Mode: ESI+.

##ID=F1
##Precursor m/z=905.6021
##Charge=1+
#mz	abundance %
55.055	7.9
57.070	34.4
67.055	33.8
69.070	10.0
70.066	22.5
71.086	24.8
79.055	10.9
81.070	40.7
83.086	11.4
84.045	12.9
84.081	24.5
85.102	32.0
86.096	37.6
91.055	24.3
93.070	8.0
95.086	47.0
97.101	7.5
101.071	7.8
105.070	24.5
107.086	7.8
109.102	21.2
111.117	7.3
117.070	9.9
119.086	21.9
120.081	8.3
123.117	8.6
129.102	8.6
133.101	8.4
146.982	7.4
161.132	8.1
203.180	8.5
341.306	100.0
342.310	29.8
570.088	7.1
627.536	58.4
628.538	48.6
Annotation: No confident match or formula. Observed at 6.2 min.

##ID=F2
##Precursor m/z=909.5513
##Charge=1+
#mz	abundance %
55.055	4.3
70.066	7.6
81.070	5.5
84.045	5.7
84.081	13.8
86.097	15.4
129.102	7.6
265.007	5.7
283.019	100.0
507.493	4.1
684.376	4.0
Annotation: Unassigned. Observed at 6.2 min.

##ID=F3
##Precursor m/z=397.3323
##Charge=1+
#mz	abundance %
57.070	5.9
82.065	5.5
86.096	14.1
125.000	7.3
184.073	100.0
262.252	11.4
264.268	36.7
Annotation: Unknown. Observed at 8.4 min.

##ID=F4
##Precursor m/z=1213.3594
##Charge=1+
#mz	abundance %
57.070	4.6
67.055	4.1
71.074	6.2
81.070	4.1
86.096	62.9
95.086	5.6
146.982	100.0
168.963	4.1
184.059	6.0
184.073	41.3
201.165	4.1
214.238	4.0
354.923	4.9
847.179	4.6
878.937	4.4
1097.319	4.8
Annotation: Not annotated. Observed at 9.3 min.

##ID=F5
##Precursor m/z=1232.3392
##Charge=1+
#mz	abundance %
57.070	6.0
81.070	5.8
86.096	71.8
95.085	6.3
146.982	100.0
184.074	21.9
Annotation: Not annotated. Observed at 7.8 min.

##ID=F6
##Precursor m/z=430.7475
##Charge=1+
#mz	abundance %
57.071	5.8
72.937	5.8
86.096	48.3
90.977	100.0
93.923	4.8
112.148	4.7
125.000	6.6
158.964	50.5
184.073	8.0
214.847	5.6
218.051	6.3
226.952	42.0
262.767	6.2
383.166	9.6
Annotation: No annotation. Observed at 7.0 min.

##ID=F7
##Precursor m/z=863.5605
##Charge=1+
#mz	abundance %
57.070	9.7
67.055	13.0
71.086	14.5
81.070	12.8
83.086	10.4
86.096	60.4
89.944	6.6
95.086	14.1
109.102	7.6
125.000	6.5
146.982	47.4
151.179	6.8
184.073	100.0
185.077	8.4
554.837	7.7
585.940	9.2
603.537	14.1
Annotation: No confident match or formula. Observed at 7.1 min.

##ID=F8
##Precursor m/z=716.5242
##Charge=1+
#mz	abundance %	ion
57.070	11.0	C4H9+
67.055	19.9	C5H7+
69.070	4.8	C5H9+
71.086	25.6	C5H11+
81.070	27.4	C6H9+
83.086	8.9	C6H11+
84.003	4.8
85.101	12.1	C6H13+
93.070	7.6	C7H9+
95.086	49.2	C7H11+
109.101	22.3	C8H13+
184.073	31.0	C5H15NO4P+
204.200	4.9
233.993	6.5
239.237	7.7	C16H31O+
283.995	5.2
528.998	5.2
544.098	5.4
575.505	100.0	C37H67O4+
576.512	7.5	C33H71NO4P+
674.452	5.1
Annotation: Composition C39H75NO8P+; not identified further. Likely class: Glycerophospholipids. A better scan would help confirm this. Confidence 0.91. Observed at 6.7 min.

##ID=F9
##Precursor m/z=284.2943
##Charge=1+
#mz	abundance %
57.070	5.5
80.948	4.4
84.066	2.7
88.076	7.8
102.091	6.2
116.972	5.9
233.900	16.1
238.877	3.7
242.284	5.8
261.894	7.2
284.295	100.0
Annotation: Mass differences fit C2H2O to 242.284. Observed at 8.4 min.

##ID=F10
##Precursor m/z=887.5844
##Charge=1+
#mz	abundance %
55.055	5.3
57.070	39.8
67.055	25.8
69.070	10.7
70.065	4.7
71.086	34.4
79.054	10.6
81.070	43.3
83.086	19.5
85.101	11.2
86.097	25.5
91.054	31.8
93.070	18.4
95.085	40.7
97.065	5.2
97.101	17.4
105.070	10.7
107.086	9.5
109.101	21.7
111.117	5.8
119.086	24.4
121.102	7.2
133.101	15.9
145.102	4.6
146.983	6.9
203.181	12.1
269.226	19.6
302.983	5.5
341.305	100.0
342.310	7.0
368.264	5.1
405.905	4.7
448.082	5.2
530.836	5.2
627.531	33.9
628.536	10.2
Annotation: Unknown. Observed at 6.4 min.

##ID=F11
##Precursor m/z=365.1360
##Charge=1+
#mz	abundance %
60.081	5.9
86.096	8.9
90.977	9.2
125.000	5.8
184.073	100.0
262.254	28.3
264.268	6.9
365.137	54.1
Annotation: No annotation. Observed at 7.1 min.

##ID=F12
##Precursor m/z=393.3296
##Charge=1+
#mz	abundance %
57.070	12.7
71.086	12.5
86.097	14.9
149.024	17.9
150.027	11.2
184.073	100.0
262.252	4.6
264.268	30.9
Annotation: Unassigned. Observed at 8.0 min.

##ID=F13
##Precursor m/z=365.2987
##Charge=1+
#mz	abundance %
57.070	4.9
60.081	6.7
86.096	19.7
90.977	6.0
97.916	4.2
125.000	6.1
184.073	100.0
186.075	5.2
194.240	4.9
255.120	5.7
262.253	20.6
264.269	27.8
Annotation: No annotation. Observed at 7.7 min.

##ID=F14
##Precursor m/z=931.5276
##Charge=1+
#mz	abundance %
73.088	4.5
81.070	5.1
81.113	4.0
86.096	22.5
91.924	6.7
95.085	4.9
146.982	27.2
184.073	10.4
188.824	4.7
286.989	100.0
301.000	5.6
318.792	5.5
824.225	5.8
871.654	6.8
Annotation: No annotation. Observed at 7.4 min.

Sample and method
Run details: blank injection
